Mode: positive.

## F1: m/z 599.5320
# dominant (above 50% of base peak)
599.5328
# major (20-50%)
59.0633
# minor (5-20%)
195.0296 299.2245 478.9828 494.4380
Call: Best ion formula, uncertain: C35H71N2O5+. Another ion of the same compound would help confirm this. It comes off at 7.5 min.

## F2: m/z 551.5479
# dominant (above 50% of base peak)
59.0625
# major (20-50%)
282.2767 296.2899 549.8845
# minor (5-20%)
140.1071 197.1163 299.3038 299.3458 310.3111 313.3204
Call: Best ion formula, uncertain: C35H71N2O2+. It comes off at 7.5 min.

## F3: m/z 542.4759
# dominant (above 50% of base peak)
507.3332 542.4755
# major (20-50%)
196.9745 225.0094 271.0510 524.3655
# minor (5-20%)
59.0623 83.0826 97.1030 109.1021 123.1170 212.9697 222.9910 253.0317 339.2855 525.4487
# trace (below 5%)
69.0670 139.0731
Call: By mass alone: 123.1170 C9H15+, 109.1021 C8H13+. It comes off at 5.0 min.

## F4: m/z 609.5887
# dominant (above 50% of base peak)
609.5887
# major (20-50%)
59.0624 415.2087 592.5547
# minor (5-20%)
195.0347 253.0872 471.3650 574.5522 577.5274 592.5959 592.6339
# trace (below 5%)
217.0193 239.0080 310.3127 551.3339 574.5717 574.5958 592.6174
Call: Precursor loses H2O + NH3 to 574.5522. It comes off at 7.9 min.

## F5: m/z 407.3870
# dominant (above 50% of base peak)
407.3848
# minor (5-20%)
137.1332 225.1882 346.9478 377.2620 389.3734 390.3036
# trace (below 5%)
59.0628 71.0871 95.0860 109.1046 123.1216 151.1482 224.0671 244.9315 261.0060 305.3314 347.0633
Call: By mass alone: 151.1482 C11H19+, 137.1332 C10H17+, 95.0860 C7H11+. It comes off at 5.7 min.

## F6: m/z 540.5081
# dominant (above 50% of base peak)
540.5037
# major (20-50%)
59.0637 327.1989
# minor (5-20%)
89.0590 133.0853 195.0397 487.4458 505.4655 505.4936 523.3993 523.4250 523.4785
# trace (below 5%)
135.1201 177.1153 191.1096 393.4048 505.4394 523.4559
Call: By mass alone: 89.0590 C4H9O2+. Commonly read as 89.0590 (polyethylene glycol unit), though other structures fit. It comes off at 5.6 min.

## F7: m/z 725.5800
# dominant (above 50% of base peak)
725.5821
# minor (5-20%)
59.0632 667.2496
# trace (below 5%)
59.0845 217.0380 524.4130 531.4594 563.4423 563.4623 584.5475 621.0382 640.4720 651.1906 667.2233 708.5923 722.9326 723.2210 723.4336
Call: Ion formula C45H77N2O5+; adduct and structure open. Another ion of the same compound would help confirm this. It comes off at 7.4 min.

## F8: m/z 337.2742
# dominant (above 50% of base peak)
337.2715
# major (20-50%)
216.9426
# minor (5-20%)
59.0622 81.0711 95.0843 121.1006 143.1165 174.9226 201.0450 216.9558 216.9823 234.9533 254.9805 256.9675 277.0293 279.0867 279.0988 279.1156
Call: Best ion formula, uncertain: C21H37O3+. May be an in-source fragment. It comes off at 7.7 min.

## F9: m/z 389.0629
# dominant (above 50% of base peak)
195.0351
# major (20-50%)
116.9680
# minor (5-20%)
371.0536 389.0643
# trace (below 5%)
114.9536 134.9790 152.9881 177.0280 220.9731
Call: Possibly a dimer of the ion at 195.0351. Precursor loses H2O to 371.0536. It comes off at 7.4 min.

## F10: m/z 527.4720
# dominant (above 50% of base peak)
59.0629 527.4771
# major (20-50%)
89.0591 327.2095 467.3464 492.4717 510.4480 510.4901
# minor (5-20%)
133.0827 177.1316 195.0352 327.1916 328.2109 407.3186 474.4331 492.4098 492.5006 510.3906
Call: Precursor loses NH3 to 510.4480. By mass alone: 89.0591 C4H9O2+. Commonly read as 89.0591 (polyethylene glycol unit), though other structures fit. It comes off at 5.0 min.

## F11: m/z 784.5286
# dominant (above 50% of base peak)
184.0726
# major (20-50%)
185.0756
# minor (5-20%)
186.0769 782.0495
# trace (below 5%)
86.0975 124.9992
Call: A weak lead: PC 34:6;O, C42H72NO9P, [M+NH4]+. What was isolated is the M+1 isotope of that ion. (p = 0.66). It comes off at 6.2 min.

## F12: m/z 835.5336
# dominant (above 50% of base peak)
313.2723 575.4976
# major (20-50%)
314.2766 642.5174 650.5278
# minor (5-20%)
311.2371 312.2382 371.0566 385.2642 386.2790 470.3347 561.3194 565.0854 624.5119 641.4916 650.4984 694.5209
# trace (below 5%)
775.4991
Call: Best ion formula, uncertain: C43H80O13P+. Another ion of the same compound would help confirm this. (p = 0.71). It comes off at 5.4 min.
Peak assignments: m/z 641.4916 C37H70O6P+; m/z 561.3194 C28H50O9P+; m/z 313.2723 C19H37O3+; m/z 311.2371 C22H31O+

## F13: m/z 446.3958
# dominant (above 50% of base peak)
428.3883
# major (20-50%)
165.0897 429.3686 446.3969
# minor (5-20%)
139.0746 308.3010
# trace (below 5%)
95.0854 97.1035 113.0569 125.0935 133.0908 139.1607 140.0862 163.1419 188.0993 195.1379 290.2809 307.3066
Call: Best ion formula, uncertain: C29H52NO2+. This scan alone may not settle the call. (p = 0.87). It comes off at 5.1 min.
Peak assignments: m/z 446.3969 C29H52NO2+ precursor; m/z 428.3883 C29H50NO+; m/z 139.0746 C8H11O2+

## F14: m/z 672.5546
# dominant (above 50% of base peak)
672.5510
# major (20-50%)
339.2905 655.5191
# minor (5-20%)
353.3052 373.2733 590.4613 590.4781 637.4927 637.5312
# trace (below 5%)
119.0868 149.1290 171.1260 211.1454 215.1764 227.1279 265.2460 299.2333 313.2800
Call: Best ion formula, uncertain: C42H74NO5+. (p = 0.76). It comes off at 7.6 min.
Peak assignments: m/z 672.5510 C42H74NO5+ precursor; m/z 590.4781 C36H64NO5+; m/z 373.2733 C24H37O3+; m/z 353.3052 C22H41O3+; m/z 339.2905 C21H39O3+

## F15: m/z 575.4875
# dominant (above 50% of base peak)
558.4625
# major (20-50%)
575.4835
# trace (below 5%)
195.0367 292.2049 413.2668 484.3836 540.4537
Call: Best ion formula, uncertain: C34H63N4O3+. (p = 0.51). It comes off at 5.0 min.
Peak assignments: m/z 575.4835 C34H63N4O3+ precursor; m/z 558.4625 C34H60N3O3+

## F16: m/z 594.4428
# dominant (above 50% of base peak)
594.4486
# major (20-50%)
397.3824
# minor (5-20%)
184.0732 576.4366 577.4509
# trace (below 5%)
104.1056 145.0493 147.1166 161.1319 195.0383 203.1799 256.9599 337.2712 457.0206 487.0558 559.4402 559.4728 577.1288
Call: Probably PC O-23:0, C31H64NO7P, as [M+H]+. (p = 0.75). It comes off at 4.7 min.
Peak assignments: m/z 594.4486 C31H65NO7P+ precursor; m/z 576.4366 C31H63NO6P+; m/z 397.3824 C29H49+; m/z 184.0732 C5H15NO4P+; m/z 147.1166 C11H15+

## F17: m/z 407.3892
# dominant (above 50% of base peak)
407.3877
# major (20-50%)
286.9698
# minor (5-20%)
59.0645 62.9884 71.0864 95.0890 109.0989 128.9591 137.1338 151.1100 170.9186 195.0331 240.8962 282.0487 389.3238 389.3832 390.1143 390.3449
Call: By mass alone: 71.0864 C5H11+. It comes off at 4.5 min.

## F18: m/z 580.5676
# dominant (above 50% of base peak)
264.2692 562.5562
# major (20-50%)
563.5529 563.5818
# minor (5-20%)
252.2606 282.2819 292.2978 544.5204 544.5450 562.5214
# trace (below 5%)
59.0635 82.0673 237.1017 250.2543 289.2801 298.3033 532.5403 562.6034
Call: Candidate ion formulas, none certain: C37H74NO3+ (score 0.78, explains 44%). The first would be C37H73NO3 as [M+H]+. Under C37H74NO3+: fragment formulas: 562.5562 C37H72NO2+, 544.5450 C37H70NO+, 264.2692 C18H34N+, 250.2543 C17H32N+. It comes off at 7.8 min.

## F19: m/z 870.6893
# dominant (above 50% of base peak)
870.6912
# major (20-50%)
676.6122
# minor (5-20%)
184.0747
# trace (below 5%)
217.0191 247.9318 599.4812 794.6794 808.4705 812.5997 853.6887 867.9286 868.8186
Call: C50H97NO8P+; most likely C50H96NO8P as [M+H]+. No structure assigned. This scan alone may not settle the call. (p = 0.82). It comes off at 8.5 min.
Peak assignments: m/z 870.6912 C50H97NO8P+ precursor; m/z 794.6794 C48H93NO5P+; m/z 599.4812 C35H68O5P+; m/z 184.0747 C12H10NO+

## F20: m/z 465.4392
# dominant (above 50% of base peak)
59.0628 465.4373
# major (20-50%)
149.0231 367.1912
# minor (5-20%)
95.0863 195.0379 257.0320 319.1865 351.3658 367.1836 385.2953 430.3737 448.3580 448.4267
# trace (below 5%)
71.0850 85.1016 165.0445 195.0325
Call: By mass alone: 95.0863 C7H11+, 85.1016 C6H13+, 71.0850 C5H11+. It comes off at 5.7 min.

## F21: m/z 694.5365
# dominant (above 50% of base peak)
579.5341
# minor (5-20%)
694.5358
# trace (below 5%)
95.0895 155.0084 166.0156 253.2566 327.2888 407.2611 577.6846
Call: Best ion formula, uncertain: C42H73NNaO5+. Another ion of the same compound would help confirm this. (p = 0.74). It comes off at 7.6 min.
Peak assignments: m/z 694.5358 C42H73NNaO5+ precursor; m/z 579.5341 C37H71O4+

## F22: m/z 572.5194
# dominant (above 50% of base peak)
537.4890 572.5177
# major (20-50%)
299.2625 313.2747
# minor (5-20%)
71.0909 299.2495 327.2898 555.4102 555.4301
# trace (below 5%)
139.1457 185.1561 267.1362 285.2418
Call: Candidate ion formulas, none certain: C34H70NO5+ (score 0.39, explains 63%). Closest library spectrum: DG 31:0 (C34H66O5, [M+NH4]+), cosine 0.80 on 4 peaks; too weak to name it. It comes off at 7.6 min.

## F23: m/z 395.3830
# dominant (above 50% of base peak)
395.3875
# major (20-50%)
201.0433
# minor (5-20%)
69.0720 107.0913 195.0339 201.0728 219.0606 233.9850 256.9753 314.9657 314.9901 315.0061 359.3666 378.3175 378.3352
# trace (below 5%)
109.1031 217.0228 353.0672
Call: Unassigned. It comes off at 5.3 min.

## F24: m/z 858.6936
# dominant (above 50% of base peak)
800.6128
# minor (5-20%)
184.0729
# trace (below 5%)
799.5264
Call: Best ion formula, uncertain: C49H97NO8P+. (p = 0.67). It comes off at 7.2 min.
Peak assignments: m/z 800.6128 C45H87NO8P+; m/z 184.0729 C5H15NO4P+

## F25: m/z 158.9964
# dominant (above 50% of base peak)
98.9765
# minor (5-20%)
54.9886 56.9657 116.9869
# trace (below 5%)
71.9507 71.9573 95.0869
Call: Reads as inorganic or metal-containing ion. (p = 0.80). It comes off at 5.3 min.

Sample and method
Source: Mus musculus
Sample: genotype: db/db diabetic; method: positive ion mode; health: diabetic; material: Plasma
Title: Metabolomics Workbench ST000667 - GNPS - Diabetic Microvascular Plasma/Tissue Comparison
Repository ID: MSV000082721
